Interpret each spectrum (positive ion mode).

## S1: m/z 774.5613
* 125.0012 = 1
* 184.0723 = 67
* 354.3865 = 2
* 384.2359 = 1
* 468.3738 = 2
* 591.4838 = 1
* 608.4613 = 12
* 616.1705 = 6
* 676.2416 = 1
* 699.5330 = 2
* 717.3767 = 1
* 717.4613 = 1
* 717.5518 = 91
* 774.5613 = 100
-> Best ion formula, uncertain: C42H81NO9P+. This scan alone may not settle the call. Retention 5.1 min.

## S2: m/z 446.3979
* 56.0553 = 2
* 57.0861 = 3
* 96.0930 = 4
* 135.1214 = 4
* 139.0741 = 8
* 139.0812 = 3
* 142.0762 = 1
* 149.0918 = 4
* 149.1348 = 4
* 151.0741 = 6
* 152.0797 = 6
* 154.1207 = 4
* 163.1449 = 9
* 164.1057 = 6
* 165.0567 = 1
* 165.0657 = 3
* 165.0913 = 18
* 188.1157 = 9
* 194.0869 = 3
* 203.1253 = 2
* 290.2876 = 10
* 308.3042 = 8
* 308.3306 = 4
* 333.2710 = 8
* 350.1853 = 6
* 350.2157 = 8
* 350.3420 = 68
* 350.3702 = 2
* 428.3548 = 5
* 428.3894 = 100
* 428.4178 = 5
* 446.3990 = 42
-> Best ion formula, uncertain: C29H52NO2+. Retention 5.1 min.

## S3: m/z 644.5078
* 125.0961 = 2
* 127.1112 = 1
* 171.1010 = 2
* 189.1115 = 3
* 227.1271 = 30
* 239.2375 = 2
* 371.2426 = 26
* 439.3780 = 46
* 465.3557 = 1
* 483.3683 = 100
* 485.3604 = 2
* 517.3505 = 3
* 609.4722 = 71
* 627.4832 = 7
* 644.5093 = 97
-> Losses from the precursor: H2O + NH3 to 609.4722. Best ion formula, uncertain: C36H70NO8+. Retention 5.1 min.

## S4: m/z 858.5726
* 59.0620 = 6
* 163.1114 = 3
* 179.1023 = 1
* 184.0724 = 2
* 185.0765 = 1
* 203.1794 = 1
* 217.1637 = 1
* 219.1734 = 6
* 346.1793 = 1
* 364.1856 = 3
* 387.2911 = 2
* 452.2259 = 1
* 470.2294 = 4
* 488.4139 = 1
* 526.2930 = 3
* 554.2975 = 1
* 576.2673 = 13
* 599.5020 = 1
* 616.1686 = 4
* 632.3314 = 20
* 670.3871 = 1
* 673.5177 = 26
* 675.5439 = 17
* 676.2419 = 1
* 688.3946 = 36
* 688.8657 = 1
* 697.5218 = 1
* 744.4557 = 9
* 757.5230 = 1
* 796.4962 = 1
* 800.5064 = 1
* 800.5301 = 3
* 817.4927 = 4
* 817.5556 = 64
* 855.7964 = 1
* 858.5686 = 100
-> Best ion formula, uncertain: C50H76N5O7+. Another ion of the same compound would help confirm this. Retention 5.1 min.

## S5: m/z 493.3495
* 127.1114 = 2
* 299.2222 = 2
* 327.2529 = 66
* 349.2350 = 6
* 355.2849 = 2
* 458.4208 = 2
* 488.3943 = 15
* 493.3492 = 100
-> Best ion formula, uncertain: C27H50NaO6+. Retention 5.2 min.

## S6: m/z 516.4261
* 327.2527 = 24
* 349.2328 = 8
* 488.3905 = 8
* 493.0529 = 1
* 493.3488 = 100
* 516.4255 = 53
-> Best ion formula, uncertain: C29H58NO6+. This scan alone may not settle the call. Much of the strong signal is not assigned to this ion. Retention 5.2 min.

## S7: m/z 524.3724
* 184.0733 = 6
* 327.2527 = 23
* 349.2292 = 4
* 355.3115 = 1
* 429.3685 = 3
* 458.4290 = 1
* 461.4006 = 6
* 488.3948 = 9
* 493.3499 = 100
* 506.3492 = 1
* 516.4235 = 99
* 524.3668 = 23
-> Best ion formula, uncertain: C26H55NO7P+. This scan alone may not settle the call. Retention 5.2 min.

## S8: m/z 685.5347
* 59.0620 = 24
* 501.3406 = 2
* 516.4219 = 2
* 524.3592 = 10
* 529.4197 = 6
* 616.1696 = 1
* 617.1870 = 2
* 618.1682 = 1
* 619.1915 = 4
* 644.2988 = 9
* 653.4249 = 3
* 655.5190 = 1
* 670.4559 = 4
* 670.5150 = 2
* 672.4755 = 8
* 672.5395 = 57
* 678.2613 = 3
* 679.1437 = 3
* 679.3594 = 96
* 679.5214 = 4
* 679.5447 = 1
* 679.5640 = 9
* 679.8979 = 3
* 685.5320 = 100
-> Best ion formula, uncertain: C38H73N2O8+. Another ion of the same compound would help confirm this. Much of the strong signal is not assigned to this ion. Retention 5.2 min.

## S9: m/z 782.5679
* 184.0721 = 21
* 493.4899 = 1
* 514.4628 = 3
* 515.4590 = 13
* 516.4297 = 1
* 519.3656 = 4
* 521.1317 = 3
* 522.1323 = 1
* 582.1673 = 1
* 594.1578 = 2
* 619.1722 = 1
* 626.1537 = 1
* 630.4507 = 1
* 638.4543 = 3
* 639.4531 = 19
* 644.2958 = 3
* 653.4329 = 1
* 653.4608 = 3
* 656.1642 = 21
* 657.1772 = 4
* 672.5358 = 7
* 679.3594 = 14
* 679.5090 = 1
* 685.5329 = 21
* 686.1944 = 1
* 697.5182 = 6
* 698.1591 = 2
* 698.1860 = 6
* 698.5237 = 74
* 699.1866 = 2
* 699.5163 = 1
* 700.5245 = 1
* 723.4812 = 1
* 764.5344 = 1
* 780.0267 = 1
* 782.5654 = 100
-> Likely the lipid PC 36:4 (C44H80NO8P, [M+H]+). Retention 5.2 min.

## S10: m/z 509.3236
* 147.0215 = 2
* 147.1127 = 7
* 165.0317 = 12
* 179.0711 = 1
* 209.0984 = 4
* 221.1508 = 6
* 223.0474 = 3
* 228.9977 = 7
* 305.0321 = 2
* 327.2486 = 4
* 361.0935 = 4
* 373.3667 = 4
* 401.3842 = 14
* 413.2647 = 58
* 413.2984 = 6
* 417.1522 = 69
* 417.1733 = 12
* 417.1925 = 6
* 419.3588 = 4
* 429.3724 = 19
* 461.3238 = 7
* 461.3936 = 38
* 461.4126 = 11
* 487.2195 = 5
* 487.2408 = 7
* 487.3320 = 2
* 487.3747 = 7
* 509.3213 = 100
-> Best ion formula, uncertain: C27H50KO6+. Another ion of the same compound would help confirm this. Retention 5.2 min.

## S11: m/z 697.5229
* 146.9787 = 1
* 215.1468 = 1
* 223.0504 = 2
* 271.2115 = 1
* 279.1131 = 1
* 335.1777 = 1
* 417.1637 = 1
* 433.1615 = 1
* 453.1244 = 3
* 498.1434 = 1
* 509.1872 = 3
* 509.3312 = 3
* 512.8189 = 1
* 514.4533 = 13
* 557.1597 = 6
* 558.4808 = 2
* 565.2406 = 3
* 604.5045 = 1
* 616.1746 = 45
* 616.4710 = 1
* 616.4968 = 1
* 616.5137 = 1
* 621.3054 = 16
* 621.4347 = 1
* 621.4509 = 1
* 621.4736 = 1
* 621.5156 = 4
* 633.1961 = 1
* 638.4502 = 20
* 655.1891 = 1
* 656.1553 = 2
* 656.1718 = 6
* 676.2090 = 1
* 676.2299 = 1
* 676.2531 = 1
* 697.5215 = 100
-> Losses from the precursor: C3H9N to 638.4502. Best ion formula, uncertain: C37H75N2NaO6P+. This scan alone may not settle the call. Retention 5.2 min.

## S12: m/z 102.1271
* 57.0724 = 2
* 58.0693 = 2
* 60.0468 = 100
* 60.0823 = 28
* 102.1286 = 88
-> Best ion formula, uncertain: C6H16N+. Retention 5.2 min.

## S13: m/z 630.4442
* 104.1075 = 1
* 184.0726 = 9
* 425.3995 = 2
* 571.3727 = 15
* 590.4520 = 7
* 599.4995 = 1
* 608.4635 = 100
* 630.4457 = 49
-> Best ion formula, uncertain: C32H66NNaO7P+. Much of the strong signal is not assigned to this ion. Retention 5.3 min.

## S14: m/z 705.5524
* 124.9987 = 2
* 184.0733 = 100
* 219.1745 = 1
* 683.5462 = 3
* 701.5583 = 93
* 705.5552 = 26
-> Ion C38H78N2O7P+, likely [M+H]+ of C38H77N2O7P; structure open. Retention 5.3 min.

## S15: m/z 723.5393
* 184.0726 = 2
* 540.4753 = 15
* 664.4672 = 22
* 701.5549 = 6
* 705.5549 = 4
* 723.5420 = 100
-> Losses from the precursor: C3H9N to 664.4672. Ion C39H77N2NaO6P+, likely [M+Na]+ of C39H77N2O6P; structure open. Class: Sphingolipids. Retention 5.3 min.

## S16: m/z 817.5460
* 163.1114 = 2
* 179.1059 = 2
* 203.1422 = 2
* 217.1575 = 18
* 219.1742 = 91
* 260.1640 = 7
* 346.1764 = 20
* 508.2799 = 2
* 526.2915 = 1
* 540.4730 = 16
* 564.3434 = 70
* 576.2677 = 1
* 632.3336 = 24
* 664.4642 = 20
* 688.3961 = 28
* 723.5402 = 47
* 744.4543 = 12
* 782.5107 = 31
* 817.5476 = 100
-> Losses from the precursor: H2O + NH3 to 782.5107. Ion C48H73N4O7+, likely [M+NH4]+ of C48H69N3O7; structure open. Class: Benzene and substituted derivatives. Retention 5.3 min.
Chance of each structure for C48H69N3O7 [M+NH4]+: 12% CC(C)(C)c1cc(Cn2c(=O)n(Cc3cc(C(C)(C)C)c(O)c(C(C)(C)C)c3)c(=O)n(C(O)c3cc(C(C)(C)C)c(O)c(C(C)(C)C)c3)c2=O)cc(C(C)(C)C)c1O (in silico); 4% CC(C)(C)c1cc(Cn2c(=O)n(Cc3cc(C(C)(C)C)c(O)c(C(C)(C)C)c3)c(=O)n(Cc3cc(C(C)(C)C)c(O)c(C(C)(C)CO)c3)c2=O)cc(C(C)(C)C)c1O (in silico); 84% none of these

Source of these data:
Sample origin: Mus musculus
Material: plasma
Time: 10 months
Treatment: maternal Western diet plus BPA
Title: Metabolomics Workbench ST000670 - GNPS - Exposure to high fat diets and bisphenol
